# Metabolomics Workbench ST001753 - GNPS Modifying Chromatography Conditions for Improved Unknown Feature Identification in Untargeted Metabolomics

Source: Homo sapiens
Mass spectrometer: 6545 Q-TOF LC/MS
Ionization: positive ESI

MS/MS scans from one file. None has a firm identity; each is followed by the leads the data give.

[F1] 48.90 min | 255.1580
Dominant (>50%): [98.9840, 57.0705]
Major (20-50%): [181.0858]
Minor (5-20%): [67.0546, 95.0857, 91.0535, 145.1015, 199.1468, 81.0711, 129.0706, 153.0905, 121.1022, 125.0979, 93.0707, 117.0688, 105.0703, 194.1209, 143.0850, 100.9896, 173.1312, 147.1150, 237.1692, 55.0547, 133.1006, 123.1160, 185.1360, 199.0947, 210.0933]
Fragments with one fitting formula: 133.1006 C10H13+, 123.1160 C9H15+, 105.0703 C8H9+, 95.0857 C7H11+, 91.0535 C7H7+, 67.0546 C5H7+, 55.0547 C4H7+. Commonly read as 91.0535 (benzyl or tropylium), though other structures fit.

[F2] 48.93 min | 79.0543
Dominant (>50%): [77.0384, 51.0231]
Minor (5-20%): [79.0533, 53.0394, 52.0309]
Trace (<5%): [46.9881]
Best ion formula, uncertain: C6H7+.

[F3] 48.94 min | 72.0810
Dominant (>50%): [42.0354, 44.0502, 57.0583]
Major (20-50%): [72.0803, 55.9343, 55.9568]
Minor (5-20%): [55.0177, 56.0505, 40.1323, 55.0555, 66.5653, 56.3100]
Best ion formula, uncertain: C4H10N+. This spectrum alone may not be enough to confirm it.

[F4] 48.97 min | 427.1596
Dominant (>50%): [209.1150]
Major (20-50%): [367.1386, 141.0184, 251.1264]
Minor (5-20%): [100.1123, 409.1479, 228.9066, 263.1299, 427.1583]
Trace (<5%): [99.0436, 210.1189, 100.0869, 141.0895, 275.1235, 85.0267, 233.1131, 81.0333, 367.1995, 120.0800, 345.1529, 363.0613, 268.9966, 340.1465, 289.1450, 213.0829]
Neutral losses: C2H4O2 to 367.1386. Fragments with one fitting formula: 141.0184 C6H5O4+, 100.1123 C6H14N+.

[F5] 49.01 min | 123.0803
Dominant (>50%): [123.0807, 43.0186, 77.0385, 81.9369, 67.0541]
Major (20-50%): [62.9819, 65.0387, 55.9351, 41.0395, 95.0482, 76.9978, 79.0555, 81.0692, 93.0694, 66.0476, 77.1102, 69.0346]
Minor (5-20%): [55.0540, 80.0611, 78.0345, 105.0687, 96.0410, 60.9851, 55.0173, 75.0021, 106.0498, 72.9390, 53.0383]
Best ion formula, uncertain: C8H11O+. This spectrum alone may not be enough to confirm it. Confidence 0.78.
Peak assignments: 123.0807 = C8H11O+ precursor; 105.0687 = C8H9+ loss of H2O; 95.0482 = C6H7O+ loss of C2H4; 93.0694 = C7H9+ loss of CH2O; 81.0692 = C6H9+ loss of C2H2O; 77.0385 = C6H5+ loss of C2H6O; 67.0541 = C5H7+ loss of C3H4O; 65.0387 = C5H5+ loss of C3H6O; 55.0540 = C4H7+ loss of C4H4O; 55.0173 = C3H3O+ loss of C5H8; 53.0383 = C4H5+ loss of C4H6O; 43.0186 = C2H3O+ loss of C6H8

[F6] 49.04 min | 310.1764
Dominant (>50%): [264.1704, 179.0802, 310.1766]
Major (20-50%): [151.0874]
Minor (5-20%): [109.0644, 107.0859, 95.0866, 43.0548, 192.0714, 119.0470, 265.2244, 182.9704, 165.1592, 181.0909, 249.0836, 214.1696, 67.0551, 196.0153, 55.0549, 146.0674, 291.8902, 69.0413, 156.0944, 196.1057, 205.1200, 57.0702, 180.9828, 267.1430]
Neutral losses: CH2O2 to 264.1704. Fragments with one fitting formula: 109.0644 C7H9O+, 107.0859 C8H11+, 57.0702 C4H9+, 43.0548 C3H7+.

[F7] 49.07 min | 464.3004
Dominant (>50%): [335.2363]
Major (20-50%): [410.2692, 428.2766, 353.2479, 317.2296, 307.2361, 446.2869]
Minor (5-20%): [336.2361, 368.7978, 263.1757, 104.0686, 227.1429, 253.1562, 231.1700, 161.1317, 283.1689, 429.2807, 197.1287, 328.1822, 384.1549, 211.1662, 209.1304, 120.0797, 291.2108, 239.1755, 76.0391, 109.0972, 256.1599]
Likely formula C26H41NO6 ([M+H]+, ion C26H42NO6+). Confidence 0.78.
Structure candidates for C26H41NO6 [M+H]+, most likely first: 7-oxo-glycodeoxycholate, CC(CCC(=O)NCC(=O)O)C1CCC2C3C(=O)CC4CC(O)CCC4(C)C3CC(O)C12C 0.38; CC(CCC(=O)NCC(=O)O)C1CCC2C3C(O)CC4CC(=O)CCC4(C)C3CC(O)C12C (in silico) 0.05; something else 0.57
Peak assignments: 410.2692 = C26H36NO3+ loss of 3 H2O; 353.2479 = C24H33O2+; 336.2361 = C16H34NO6+; 335.2363 = C24H31O+; 227.1429 = C16H19O+; 161.1317 = C12H17+; 120.0797 = C8H10N+; 76.0391 = C2H6NO2+

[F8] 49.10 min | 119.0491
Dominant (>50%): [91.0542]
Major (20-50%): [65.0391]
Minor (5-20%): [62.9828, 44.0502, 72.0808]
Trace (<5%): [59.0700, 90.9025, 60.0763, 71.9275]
Ion formula C8H7O+; adduct and structure open. Confidence 0.96.
Structure candidates for C8H8O2 [M+H-H2O]+, most likely first: Phenylacetic acid, O=C(O)Cc1ccccc1 0.30; something else 0.70
Peak assignments: 91.0542 = C7H7+ loss of CO; 65.0391 = C5H5+ loss of C3H2O
